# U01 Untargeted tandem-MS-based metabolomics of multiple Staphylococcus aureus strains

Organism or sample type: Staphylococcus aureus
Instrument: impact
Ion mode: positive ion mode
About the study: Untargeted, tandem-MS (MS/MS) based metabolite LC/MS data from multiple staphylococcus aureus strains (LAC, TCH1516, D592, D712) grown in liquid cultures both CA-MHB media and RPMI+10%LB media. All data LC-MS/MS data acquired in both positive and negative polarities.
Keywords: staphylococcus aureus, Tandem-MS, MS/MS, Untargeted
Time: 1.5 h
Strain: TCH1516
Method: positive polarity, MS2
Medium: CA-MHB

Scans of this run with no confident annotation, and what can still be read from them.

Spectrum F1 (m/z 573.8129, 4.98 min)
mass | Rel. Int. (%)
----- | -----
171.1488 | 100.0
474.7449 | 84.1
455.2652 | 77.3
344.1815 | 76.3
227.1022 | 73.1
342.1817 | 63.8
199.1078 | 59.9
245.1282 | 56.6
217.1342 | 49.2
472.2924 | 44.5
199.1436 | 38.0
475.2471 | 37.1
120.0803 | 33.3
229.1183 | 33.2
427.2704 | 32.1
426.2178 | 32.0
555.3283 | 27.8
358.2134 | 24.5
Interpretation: Small ions: 120.0803 C8H10N+.

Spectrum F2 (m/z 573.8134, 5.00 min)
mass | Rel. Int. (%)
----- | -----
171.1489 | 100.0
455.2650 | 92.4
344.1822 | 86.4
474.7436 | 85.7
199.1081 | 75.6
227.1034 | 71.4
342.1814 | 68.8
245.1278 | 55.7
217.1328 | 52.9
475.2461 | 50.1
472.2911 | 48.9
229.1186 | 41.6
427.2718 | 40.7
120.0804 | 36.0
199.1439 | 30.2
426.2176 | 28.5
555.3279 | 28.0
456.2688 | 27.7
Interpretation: Small ions: 120.0804 C8H10N+.

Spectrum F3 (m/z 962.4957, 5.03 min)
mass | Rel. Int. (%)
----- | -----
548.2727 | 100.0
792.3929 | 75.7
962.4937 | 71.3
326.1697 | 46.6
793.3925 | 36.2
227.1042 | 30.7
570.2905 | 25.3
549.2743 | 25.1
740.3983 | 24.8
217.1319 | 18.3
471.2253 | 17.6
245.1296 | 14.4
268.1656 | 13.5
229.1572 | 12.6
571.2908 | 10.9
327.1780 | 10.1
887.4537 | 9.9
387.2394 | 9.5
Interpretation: Likely formula C48H67N9O12 ([M+H]+, ion C48H68N9O12+). Likely class: Carboxylic acids and derivatives. Confidence 0.84.
Structure candidates for C48H67N9O12 [M+H]+, most likely first: CC(NC(=O)C(N)C(C)C)C(=O)N1CCCC1C(=O)NC(Cc1ccccc1)C(=O)N1CCCC1C(=O)NC(CCC(=O)O)C(=O)NC(C(=O)NC(Cc1ccccc1)C(=O)NCC(=O)O)C(C)C (in silico) 0.14; other 0.86
Fragment ions: 962.4937 C48H68N9O12+ (precursor); 887.4537 C47H63N6O11+ (CH5N3O lost); 229.1572 C16H21O+; 217.1319 C13H17N2O+

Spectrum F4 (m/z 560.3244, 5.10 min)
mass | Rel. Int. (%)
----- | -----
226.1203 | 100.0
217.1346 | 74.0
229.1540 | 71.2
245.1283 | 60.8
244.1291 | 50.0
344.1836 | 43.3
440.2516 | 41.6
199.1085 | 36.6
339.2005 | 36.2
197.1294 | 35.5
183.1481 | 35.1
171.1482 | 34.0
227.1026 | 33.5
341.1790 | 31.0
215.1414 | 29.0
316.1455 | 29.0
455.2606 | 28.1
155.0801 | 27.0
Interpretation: Not annotated.

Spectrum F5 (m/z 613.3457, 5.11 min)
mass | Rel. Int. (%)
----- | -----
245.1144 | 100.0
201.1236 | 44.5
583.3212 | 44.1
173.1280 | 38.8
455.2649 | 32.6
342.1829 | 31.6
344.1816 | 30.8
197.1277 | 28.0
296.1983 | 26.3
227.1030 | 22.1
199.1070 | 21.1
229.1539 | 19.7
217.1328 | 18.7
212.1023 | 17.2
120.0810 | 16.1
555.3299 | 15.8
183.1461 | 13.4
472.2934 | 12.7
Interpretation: Tentative composition C29H49N4O10+. Confidence 0.51.
Fragment ions: 342.1829 C12H28N3O8+; 296.1983 C20H26NO+; 229.1539 C11H21N2O3+; 227.1030 C10H15N2O4+; 217.1328 C13H17N2O+; 212.1023 C9H14N3O3+; 201.1236 C9H17N2O3+; 199.1070 C9H15N2O3+; 197.1277 C10H17N2O2+; 173.1280 C8H17N2O2+; 120.0810 C8H10N+

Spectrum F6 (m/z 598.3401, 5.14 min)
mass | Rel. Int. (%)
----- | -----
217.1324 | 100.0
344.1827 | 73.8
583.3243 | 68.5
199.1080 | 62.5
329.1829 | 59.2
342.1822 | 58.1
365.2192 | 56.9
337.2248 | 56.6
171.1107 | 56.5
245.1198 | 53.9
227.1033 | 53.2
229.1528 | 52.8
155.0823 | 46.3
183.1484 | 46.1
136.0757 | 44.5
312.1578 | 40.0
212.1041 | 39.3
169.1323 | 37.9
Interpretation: No annotation.

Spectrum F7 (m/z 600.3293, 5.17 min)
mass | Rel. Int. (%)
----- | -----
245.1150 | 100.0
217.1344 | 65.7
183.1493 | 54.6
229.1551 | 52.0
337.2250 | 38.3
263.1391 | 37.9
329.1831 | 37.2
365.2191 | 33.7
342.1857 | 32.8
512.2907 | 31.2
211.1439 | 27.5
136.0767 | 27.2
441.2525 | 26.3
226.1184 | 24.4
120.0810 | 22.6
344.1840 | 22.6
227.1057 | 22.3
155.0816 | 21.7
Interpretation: Small ions: 120.0810 C8H10N+.

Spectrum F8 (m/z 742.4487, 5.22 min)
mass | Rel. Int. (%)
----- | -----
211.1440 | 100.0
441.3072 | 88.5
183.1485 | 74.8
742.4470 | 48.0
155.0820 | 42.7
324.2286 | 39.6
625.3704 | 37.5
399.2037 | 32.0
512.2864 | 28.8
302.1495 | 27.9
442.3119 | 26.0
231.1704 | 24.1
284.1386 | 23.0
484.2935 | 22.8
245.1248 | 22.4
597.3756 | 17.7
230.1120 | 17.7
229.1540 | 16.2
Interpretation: Tentatively CCC(C)C(NC(=O)C(NC(=O)C1CCCN1C(=O)C(Cc1ccccc1)NC(=O)C1CCCN1C(=O)CN)C(C)CC)C(=O)NC(C(=O)O)C(C)C or a related isomer (C38H59N7O8, [M+H]+). Likely class: Polypeptides. Confidence 0.52.
Structure candidates for C38H59N7O8 [M+H]+, most likely first: CCC(C)C(NC(=O)C(NC(=O)C1CCCN1C(=O)C(Cc1ccccc1)NC(=O)C1CCCN1C(=O)CN)C(C)CC)C(=O)NC(C(=O)O)C(C)C 0.42; CCC(C)C(NC(=O)C1CCCN1C(=O)C(Cc1ccccc1)NC(=O)C1CCCN1C(=O)CN)C(=O)NC(CC(C)C)C(=O)NC(C(=O)O)C(C)C 0.12; other 0.46
Fragment ions: 742.4470 C38H60N7O8+ (precursor); 512.2864 C27H38N5O5+; 302.1495 C16H20N3O3+; 284.1386 C16H18N3O2+; 231.1704 C11H23N2O3+; 229.1540 C11H21N2O3+; 211.1440 C11H19N2O2+; 183.1485 C10H19N2O+; 155.0820 C7H11N2O2+

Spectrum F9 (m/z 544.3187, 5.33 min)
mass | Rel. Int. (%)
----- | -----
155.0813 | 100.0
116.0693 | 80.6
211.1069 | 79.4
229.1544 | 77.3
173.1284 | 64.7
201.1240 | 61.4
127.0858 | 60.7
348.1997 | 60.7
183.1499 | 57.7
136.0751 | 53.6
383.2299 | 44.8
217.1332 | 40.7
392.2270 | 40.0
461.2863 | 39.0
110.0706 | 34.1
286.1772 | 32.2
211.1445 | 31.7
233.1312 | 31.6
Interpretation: Small ions: 116.0693 C5H10NO2+.

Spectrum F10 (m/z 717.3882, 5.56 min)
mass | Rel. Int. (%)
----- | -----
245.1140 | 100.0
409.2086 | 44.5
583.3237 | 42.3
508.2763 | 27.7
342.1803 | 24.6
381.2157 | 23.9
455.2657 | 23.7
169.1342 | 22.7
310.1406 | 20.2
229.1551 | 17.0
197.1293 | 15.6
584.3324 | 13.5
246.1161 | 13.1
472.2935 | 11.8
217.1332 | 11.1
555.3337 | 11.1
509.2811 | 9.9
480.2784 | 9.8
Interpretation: Precursor loses C6H10O5 to 555.3337.

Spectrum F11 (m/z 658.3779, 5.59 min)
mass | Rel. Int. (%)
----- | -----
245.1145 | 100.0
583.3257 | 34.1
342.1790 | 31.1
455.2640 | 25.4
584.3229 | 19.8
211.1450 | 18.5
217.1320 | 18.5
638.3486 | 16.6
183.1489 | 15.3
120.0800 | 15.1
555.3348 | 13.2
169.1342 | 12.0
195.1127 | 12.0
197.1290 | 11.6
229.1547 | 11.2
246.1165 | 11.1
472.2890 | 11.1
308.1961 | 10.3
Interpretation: Small ions: 169.1342 C9H17N2O+, 120.0800 C8H10N+.

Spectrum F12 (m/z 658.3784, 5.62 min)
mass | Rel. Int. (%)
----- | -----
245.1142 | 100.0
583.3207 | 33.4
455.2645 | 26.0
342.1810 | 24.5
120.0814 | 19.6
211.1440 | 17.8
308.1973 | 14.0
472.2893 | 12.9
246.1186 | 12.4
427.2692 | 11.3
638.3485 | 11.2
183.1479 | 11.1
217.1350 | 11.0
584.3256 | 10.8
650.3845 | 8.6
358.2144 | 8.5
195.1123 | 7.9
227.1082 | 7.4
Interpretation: Small ions: 120.0814 C8H10N+.

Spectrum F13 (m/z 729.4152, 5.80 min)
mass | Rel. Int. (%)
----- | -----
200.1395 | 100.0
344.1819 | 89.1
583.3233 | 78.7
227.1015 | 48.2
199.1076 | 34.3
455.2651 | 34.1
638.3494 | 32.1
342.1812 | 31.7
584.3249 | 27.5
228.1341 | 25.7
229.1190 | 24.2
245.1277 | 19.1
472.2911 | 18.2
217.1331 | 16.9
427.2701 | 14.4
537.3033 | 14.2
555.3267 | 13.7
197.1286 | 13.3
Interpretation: Precursor loses C3H9NO2 to 638.3494.

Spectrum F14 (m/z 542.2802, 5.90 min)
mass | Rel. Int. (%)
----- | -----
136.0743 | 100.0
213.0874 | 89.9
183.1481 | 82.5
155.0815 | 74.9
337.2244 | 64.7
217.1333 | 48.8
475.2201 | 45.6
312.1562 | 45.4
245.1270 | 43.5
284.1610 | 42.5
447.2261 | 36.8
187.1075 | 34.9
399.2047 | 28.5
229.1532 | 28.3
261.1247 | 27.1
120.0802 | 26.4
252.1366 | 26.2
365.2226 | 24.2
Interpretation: Small ions: 120.0802 C8H10N+. Candidate ion formulas, none certain: C31H41KN3O3+ (score 0.44, explains 100%).

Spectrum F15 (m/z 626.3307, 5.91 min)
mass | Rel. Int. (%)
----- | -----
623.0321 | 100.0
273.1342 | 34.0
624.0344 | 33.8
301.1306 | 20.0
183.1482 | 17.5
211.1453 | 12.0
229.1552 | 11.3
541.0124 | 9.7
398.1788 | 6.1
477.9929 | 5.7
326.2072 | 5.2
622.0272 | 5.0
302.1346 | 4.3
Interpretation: Likely formula C31H43N7O7 ([M+H]+, ion C31H44N7O7+). Some main peaks are unassigned, so the spectrum may be mixed.

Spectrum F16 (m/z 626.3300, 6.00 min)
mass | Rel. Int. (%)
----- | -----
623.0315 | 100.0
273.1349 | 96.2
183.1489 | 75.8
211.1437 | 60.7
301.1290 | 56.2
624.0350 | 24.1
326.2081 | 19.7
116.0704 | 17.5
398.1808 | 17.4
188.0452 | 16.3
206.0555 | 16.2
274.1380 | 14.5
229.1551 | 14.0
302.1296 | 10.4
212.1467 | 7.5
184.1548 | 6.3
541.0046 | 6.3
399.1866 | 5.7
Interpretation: Likely formula C31H43N7O7 ([M+H]+, ion C31H44N7O7+). Confidence 0.94.
Fragment ions: 398.1808 C20H24N5O4+; 229.1551 C11H21N2O3+; 211.1437 C11H19N2O2+; 206.0555 C9H8N3O3+; 188.0452 C9H6N3O2+; 183.1489 C10H19N2O+; 116.0704 C5H10NO2+

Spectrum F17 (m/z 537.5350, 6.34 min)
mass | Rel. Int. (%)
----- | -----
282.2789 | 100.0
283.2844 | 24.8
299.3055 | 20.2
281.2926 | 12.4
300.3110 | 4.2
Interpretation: Tentatively N-[2-(hexadecanoylamino)ethyl]hexadecanamide, CCCCCCCCCCCCCCCC(=O)NCCNC(=O)CCCCCCCCCCCCCCC or a related isomer (C34H68N2O2, [M+H]+). Likely class: Fatty Acyls. Confidence 0.67.
Structure candidates for C34H68N2O2 [M+H]+, most likely first: N-[2-(hexadecanoylamino)ethyl]hexadecanamide, CCCCCCCCCCCCCCCC(=O)NCCNC(=O)CCCCCCCCCCCCCCC 0.67; other 0.33
Fragment ions: 299.3055 C18H39N2O+; 282.2789 C18H36NO+; 281.2926 C18H37N2+

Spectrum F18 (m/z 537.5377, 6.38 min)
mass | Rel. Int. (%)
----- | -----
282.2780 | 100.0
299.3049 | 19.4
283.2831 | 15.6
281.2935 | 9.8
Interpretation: Tentatively N-[2-(hexadecanoylamino)ethyl]hexadecanamide, CCCCCCCCCCCCCCCC(=O)NCCNC(=O)CCCCCCCCCCCCCCC or a related isomer (C34H68N2O2, [M+H]+). Likely class: Fatty Acyls. Confidence 0.68.
Structure candidates for C34H68N2O2 [M+H]+, most likely first: N-[2-(hexadecanoylamino)ethyl]hexadecanamide, CCCCCCCCCCCCCCCC(=O)NCCNC(=O)CCCCCCCCCCCCCCC 0.68; other 0.32
Fragment ions: 299.3049 C18H39N2O+; 282.2780 C18H36NO+; 281.2935 C18H37N2+

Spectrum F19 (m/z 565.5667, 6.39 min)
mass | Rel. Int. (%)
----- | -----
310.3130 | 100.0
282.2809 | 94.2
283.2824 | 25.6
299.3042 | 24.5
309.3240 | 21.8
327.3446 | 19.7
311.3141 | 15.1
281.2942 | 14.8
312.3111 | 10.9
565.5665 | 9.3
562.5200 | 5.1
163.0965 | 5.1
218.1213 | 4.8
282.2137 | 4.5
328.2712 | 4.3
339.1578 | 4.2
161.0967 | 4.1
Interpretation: Composition C36H73N2O2+; not identified further. This scan alone may not settle the call.

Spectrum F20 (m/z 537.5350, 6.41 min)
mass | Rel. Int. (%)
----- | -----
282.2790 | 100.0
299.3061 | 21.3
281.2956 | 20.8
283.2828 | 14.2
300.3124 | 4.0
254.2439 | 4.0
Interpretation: Tentatively N-[2-(hexadecanoylamino)ethyl]hexadecanamide, CCCCCCCCCCCCCCCC(=O)NCCNC(=O)CCCCCCCCCCCCCCC or a related isomer (C34H68N2O2, [M+H]+). Likely class: Fatty Acyls. Confidence 0.68.
Structure candidates for C34H68N2O2 [M+H]+, most likely first: N-[2-(hexadecanoylamino)ethyl]hexadecanamide, CCCCCCCCCCCCCCCC(=O)NCCNC(=O)CCCCCCCCCCCCCCC 0.68; other 0.32
Fragment ions: 299.3061 C18H39N2O+; 282.2790 C18H36NO+; 281.2956 C18H37N2+

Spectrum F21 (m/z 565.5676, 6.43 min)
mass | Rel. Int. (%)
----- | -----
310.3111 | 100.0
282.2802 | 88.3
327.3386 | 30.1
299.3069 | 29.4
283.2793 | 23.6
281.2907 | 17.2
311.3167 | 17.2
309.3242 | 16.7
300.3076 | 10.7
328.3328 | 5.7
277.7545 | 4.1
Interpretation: Likely N-[2-(hexadecanoylamino)ethyl]octadecanamide, CCCCCCCCCCCCCCCCCC(=O)NCCNC(=O)CCCCCCCCCCCCCCC or a close isomer (C36H72N2O2, [M+H]+). Likely class: Fatty Acyls. This scan alone may not settle the call. Confidence 0.74.
Structure candidates for C36H72N2O2 [M+H]+, most likely first: N-[2-(hexadecanoylamino)ethyl]octadecanamide, CCCCCCCCCCCCCCCCCC(=O)NCCNC(=O)CCCCCCCCCCCCCCC 0.74; other 0.26
Fragment ions: 310.3111 C20H40NO+; 309.3242 C20H41N2+; 299.3069 C18H39N2O+; 282.2802 C18H36NO+

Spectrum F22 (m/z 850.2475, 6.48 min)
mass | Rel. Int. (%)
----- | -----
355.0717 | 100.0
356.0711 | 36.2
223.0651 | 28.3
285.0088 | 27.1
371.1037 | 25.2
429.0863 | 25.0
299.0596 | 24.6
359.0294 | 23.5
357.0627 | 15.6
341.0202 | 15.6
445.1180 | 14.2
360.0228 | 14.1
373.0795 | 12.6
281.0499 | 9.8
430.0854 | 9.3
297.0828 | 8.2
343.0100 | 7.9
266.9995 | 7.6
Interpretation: Likely siloxane background ion. Confidence 0.95.

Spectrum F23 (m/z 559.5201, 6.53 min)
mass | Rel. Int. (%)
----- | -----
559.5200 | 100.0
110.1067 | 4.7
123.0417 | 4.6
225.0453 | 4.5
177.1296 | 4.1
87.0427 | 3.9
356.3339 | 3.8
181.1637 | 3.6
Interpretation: Composition C34H68N2NaO2+; not identified further. This ion alone may not settle the call.

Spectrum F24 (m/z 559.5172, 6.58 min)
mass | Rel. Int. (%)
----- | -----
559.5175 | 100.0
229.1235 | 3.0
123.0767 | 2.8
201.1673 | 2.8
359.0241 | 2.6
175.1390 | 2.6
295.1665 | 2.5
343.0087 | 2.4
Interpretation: Composition C34H68N2NaO2+; not identified further. This ion alone may not settle the call.

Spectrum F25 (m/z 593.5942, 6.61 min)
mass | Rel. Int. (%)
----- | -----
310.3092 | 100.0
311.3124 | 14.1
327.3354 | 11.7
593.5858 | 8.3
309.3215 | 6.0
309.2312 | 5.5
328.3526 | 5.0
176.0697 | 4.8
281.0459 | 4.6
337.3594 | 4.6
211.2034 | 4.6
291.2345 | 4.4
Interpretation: Likely CCCCCCCCCCCCCCCCCC(=O)NCCNC(=O)CCCCCCCCCCCCCCCCC or a close isomer (C38H76N2O2, [M+H]+). Likely class: Fatty Acyls. Confidence 0.73.
Structure candidates for C38H76N2O2 [M+H]+, most likely first: CCCCCCCCCCCCCCCCCC(=O)NCCNC(=O)CCCCCCCCCCCCCCCCC 0.73; other 0.27
Fragment ions: 327.3354 C20H43N2O+; 310.3092 C20H40NO+; 211.2034 C14H27O+
